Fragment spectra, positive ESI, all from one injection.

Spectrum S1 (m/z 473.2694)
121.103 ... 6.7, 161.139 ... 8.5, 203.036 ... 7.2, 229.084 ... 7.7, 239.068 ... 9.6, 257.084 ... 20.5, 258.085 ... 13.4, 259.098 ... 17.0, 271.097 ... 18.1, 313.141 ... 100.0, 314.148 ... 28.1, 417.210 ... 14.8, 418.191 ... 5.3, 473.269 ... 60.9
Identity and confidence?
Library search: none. No formula scored well. Mass differences fit C4H8 to 417.210. Fragments with one fitting formula: 161.139 C6H17N4O+. Retention 11.0 min.

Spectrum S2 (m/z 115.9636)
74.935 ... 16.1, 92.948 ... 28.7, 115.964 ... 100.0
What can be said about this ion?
Likely inorganic or metal-containing ion. This scan alone may not settle the call. (p = 0.78). Retention 11.0 min.

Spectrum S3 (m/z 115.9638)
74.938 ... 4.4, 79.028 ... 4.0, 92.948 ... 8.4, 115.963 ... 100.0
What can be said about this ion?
Likely inorganic or metal-containing ion. This scan alone may not settle the call. (p = 0.78). Retention 11.1 min.

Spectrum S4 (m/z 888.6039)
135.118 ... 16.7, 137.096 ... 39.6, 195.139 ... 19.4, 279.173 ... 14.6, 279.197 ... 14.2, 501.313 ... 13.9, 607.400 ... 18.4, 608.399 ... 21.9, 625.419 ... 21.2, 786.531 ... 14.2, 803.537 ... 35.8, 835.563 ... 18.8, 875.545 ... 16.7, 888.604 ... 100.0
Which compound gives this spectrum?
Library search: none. No formula scored well. Fragments with one fitting formula: 135.118 C10H15+. Retention 11.1 min.

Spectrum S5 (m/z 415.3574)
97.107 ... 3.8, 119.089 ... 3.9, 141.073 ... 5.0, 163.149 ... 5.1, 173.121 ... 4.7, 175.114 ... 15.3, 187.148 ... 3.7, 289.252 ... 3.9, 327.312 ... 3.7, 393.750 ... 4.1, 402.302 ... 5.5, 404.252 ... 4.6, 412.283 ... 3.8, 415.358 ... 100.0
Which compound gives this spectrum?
Ion formula probably C28H47O2+. Retention 11.2 min.

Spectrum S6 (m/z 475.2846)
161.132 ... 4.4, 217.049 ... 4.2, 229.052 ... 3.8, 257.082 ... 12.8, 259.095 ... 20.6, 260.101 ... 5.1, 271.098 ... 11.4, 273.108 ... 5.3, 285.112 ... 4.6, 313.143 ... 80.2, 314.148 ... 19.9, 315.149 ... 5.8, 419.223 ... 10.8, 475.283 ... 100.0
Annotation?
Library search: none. No formula scored well. Mass differences fit C4H8 to 419.223. Fragments with one fitting formula: 161.132 C12H17+. Retention 11.3 min.

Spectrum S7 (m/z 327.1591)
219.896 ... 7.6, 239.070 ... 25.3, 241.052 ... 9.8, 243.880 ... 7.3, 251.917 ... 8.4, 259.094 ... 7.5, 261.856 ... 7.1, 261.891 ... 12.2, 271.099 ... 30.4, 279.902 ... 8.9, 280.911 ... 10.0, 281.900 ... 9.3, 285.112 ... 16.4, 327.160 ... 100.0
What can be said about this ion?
Composition C20H23O4+; not identified further. Retention 11.3 min.

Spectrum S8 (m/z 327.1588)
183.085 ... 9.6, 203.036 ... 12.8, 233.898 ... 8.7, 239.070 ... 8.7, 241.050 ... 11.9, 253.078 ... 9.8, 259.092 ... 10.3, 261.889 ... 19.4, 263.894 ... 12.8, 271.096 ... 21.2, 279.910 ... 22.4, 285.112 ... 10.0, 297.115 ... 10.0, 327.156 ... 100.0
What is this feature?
Ion formula probably C20H23O4+. Retention 11.3 min.

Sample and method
Species: Citrus sinensis
Acquired on: maXis 4G
Preparation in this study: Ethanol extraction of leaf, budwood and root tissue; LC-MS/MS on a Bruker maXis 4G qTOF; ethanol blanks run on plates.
This injection: extract: ethanol; health: Sick; strain: Hamlin scion; disease rating: 3.5; material: Roots; setting: orchard grove; genotype: rootstock Swingle
Dataset: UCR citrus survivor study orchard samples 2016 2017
